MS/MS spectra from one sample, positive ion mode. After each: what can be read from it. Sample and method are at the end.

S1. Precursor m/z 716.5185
- 265.252|5 (C18H33O+)
- 282.280|5 (C18H36NO+)
- 306.279|100 (C20H36NO+)
- 307.283|27
- 313.274|7 (C19H37O3+)
- 577.518|28 (C37H69O4+ (C2H6NO4P lost))
- 578.523|8
What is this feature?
Ion C39H75NO8P+, likely [M+H]+ of C39H74NO8P; structure open. Class: Glycerophospholipids. Estimated probability 0.96. Retention 519 s.
Candidates for C39H74NO8P [M+H]+, with the chance of each: LNAPE 16:0/N-18:2, CCCCCC=CCC=CCCCCCCCC(=O)NCCOP(=O)(O)OCC(O)COC(=O)CCCCCCCCCCCCCCC, p=0.30; CCCCCC=CCC=CCCCCCCCC(=O)NCCOP(=O)(O)OCC(COCCCCCCCCCCCCCC)OC(C)=O, p=0.08; CCCCCC=CCC=CCCCCCCCC(=O)NCCOP(=O)(O)OCC(COCCCCCCCCCCC(C)C)OC(=O)CC, p=0.04; something else, p=0.58

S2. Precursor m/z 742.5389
- 184.071|7
- 306.279|100 (C20H36NO+)
- 307.284|25
- 308.294|60 (C20H38NO+)
- 309.301|16
- 337.272|9 (C21H37O3+)
- 339.288|8 (C21H39O3+)
- 433.231|5
- 434.237|8
- 599.505|4 (C39H67O4+ (C2H10NO4P lost))
- 603.535|34 (C39H71O4+ (C2H6NO4P lost))
- 604.539|11
Identity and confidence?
Tentative composition C41H77NO8P+. Estimated probability 0.68. Retention 504 s.
Candidates for C41H76NO8P [M+H]+, with the chance of each: LNAPE 18:1/N-18:2, CCCCCC=CCC=CCCCCCCCC(=O)NCCOP(=O)(O)OCC(O)COC(=O)CCCCCCCC=CCCCCCCCC, p=0.30; something else, p=0.70

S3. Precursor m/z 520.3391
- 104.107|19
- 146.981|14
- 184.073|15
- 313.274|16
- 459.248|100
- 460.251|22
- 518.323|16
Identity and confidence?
Composition C26H51NO7P+; not identified further. Some main peaks are unassigned, so the spectrum may be mixed. Retention 420 s.

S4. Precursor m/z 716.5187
- 282.278|5 (C18H36NO+)
- 306.280|100 (C20H36NO+)
- 307.283|24
- 313.273|5 (C19H37O3+)
- 575.507|9
- 576.504|4
- 577.522|28
- 578.526|9
What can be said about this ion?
Ion C39H75NO8P+, likely [M+H]+ of C39H74NO8P; structure open. Class: Glycerophospholipids. Estimated probability 0.95. Retention 554 s.
Candidates for C39H74NO8P [M+H]+, with the chance of each: LNAPE 16:0/N-18:2, CCCCCC=CCC=CCCCCCCCC(=O)NCCOP(=O)(O)OCC(O)COC(=O)CCCCCCCCCCCCCCC, p=0.30; CCCCCC=CCC=CCCCCCCCC(=O)NCCOP(=O)(O)OCC(COCCCCCCCCCCCCCC)OC(C)=O, p=0.08; CCCCCC=CCC=CCCCCCCCC(=O)NCCOP(=O)(O)OCC(COCCCCCCCCCCC(C)C)OC(=O)CC, p=0.04; something else, p=0.58

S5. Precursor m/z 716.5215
- 282.280|5
- 306.279|100 (C20H36NO+)
- 307.281|17
- 313.273|5 (C19H37O3+)
- 575.501|7 (C37H67O4+ (C2H8NO4P lost))
- 577.519|29 (C37H69O4+ (C2H6NO4P lost))
- 578.527|7
- 601.522|4
Best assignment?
Ion C39H75NO8P+, likely [M+H]+ of C39H74NO8P; structure open. Estimated probability 0.95. Retention 553 s.
Candidates for C39H74NO8P [M+H]+, with the chance of each: LNAPE 16:0/N-18:2, CCCCCC=CCC=CCCCCCCCC(=O)NCCOP(=O)(O)OCC(O)COC(=O)CCCCCCCCCCCCCCC, p=0.30; CCCCCC=CCC=CCCCCCCCC(=O)NCCOP(=O)(O)OCC(COCCCCCCCCCCCCCC)OC(C)=O, p=0.08; CCCCCC=CCC=CCCCCCCCC(=O)NCCOP(=O)(O)OCC(COCCCCCCCCCCC(C)C)OC(=O)CC, p=0.04; something else, p=0.58

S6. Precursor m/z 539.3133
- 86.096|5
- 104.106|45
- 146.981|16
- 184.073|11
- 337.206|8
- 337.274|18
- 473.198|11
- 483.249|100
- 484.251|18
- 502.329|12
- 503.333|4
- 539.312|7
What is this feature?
Losses from the precursor: C4H8 to 483.249. Small ions: 104.106 C5H14NO+. Retention 410 s.

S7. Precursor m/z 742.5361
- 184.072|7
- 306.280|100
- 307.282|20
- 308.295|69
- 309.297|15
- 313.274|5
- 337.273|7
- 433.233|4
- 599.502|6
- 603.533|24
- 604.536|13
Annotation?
Tentative composition C41H77NO8P+. Retention 510 s.

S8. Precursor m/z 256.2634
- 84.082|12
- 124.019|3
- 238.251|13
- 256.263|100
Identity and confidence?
Tentative composition C16H34NO+. Retention 550 s.

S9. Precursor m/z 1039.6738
- 184.073|100 (C5H15NO4P+)
- 520.340|59
- 521.343|19
- 522.346|5
- 698.364|6 (C28H62NO14P2+)
- 698.861|4
- 701.376|8
- 1039.669|10 (C52H101N2O14P2+ precursor)
Best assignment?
Tentative composition C52H101N2O14P2+. Estimated probability 0.78. Retention 404 s.

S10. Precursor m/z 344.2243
- 112.076|8 (C6H10NO+ (*C(=O)N1CCCCC1))
- 135.043|100 (C8H7O2+)
- 136.047|9
- 222.185|11 (C14H24NO+ (*C=CCCCCCCC(=O)N1CCCCC1))
- 344.223|34 (C21H30NO3+ precursor)
Annotation?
Likely Piperolein B, O=C(CCCCCCC=Cc1ccc2c(c1)OCO2)N1CCCCC1 (C21H29NO3, [M+H]+). Class: Benzodioxoles. Estimated probability 0.82. Retention 441 s.
Candidates for C21H29NO3 [M+H]+, with the chance of each: Piperolein B, O=C(CCCCCCC=Cc1ccc2c(c1)OCO2)N1CCCCC1, p=0.82; something else, p=0.18

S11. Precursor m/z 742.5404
- 184.073|4 (C5H15NO4P+)
- 306.279|100 (C20H36NO+)
- 307.285|20
- 308.295|74 (C20H38NO+)
- 309.300|17
- 313.275|4
- 337.277|5
- 433.233|4 (C21H38O7P+)
- 434.233|5
- 603.538|18
- 604.541|8
Best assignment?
Tentative composition C41H77NO8P+. Estimated probability 0.68. Retention 496 s.
Candidates for C41H76NO8P [M+H]+, with the chance of each: LNAPE 18:1/N-18:2, CCCCCC=CCC=CCCCCCCCC(=O)NCCOP(=O)(O)OCC(O)COC(=O)CCCCCCCC=CCCCCCCCC, p=0.30; something else, p=0.70

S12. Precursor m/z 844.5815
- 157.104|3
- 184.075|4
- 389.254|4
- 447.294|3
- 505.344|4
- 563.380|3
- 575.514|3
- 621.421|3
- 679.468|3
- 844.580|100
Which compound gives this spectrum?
Tentative composition C49H83NO8P+. This scan alone may not settle the call. Retention 634 s.

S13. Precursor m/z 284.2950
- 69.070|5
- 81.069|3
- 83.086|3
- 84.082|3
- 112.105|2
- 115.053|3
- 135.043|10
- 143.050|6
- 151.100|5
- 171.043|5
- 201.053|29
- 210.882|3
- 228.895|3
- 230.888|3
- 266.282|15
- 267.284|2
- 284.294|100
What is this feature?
Composition C18H38NO+; not identified further. This scan alone may not settle the call. Retention 586 s.

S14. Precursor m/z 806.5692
- 86.096|8 (C5H12N+)
- 124.999|6 (C2H6O4P+)
- 146.982|61
- 164.993|6
- 184.073|100 (C5H15NO4P+)
- 185.079|11
- 502.337|4
- 599.515|6
- 600.504|9
- 601.516|13 (C39H69O4+)
- 621.485|38
- 622.483|9 (C40H64NO4+ (C6H17O4P lost))
- 623.499|28
- 624.507|19
- 745.483|25
- 746.484|21 (C43H71O8P+•)
- 747.494|35 (C43H72O8P+ (C3H9N lost))
- 748.495|11
- 804.552|32
- 806.567|49 (C46H81NO8P+ precursor)
What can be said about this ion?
Ion C46H81NO8P+, likely [M+H]+ of C46H80NO8P; structure open. This scan alone may not settle the call. Estimated probability 0.88. Retention 574 s.

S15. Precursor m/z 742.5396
- 184.073|9 (C5H15NO4P+)
- 306.279|100 (C20H36NO+)
- 307.282|18
- 308.296|67
- 309.296|17
- 313.277|7
- 337.279|7
- 434.235|7
- 599.505|4 (C39H67O4+ (C2H10NO4P lost))
- 603.534|34 (C39H71O4+ (C2H6NO4P lost))
- 604.538|16
Best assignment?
Tentative composition C41H77NO8P+. Estimated probability 0.68. Retention 518 s.
Candidates for C41H76NO8P [M+H]+, with the chance of each: LNAPE 18:1/N-18:2, CCCCCC=CCC=CCCCCCCCC(=O)NCCOP(=O)(O)OCC(O)COC(=O)CCCCCCCC=CCCCCCCCC, p=0.30; something else, p=0.70

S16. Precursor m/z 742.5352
- 184.073|7 (C5H15NO4P+)
- 306.279|100 (C20H36NO+)
- 307.282|29
- 308.294|77 (C20H38NO+)
- 309.298|13
- 337.276|8
- 339.291|5
- 433.224|4
- 603.534|26 (C39H71O4+ (C2H6NO4P lost))
- 604.534|11
Which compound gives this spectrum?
Tentative composition C41H77NO8P+. Class: Glycerophospholipids. Estimated probability 0.68. Retention 493 s.
Candidates for C41H76NO8P [M+H]+, with the chance of each: LNAPE 18:1/N-18:2, CCCCCC=CCC=CCCCCCCCC(=O)NCCOP(=O)(O)OCC(O)COC(=O)CCCCCCCC=CCCCCCCCC, p=0.30; something else, p=0.70

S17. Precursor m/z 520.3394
- 86.097|5 (C5H12N+)
- 104.107|20 (C5H14NO+)
- 124.999|4 (C2H6O4P+)
- 146.981|25
- 184.073|100 (C5H15NO4P+)
- 185.076|7
- 313.274|25 (C19H37O3+)
- 314.276|5
- 459.249|18
- 460.252|4
- 518.321|9
- 520.339|20 (C26H51NO7P+ precursor)
Annotation?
Tentatively the lipid LPC 18:2 (C26H50NO7P, [M+H]+). Estimated probability 0.54. Retention 415 s.

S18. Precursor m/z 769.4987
- 184.073|27 (C9H12O4+•)
- 195.003|100 (C3H9NaO6P+)
- 196.009|4
- 575.503|15 (C37H67O4+ (C3H8NaO6P lost))
- 576.505|8
- 597.486|5
- 629.550|8
- 630.555|5
- 769.500|21 (C40H75NaO10P+ precursor)
Annotation?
Ion C40H75NaO10P+, likely [M+Na]+ of C40H75O10P; structure open. Class: Glycerophospholipids. Estimated probability 0.86. Retention 598 s.

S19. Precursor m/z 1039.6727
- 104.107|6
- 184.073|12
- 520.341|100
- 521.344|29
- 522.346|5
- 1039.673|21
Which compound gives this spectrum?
Tentative composition C52H101N2O14P2+. Some main peaks are unassigned, so the spectrum may be mixed. Retention 408 s.

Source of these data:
Source given for the study: food metagenome
Acquired on: maXis
Preparation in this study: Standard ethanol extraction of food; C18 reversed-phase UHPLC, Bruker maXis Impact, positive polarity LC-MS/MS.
This injection: material: food; extract: ethanol; food item: Kaes Spaetzle (Austrian Mac and Cheese); method: C18 RP-UHPLC, positive polarity, maXis Impact
Study: GFOP - Food - Plate9 complex
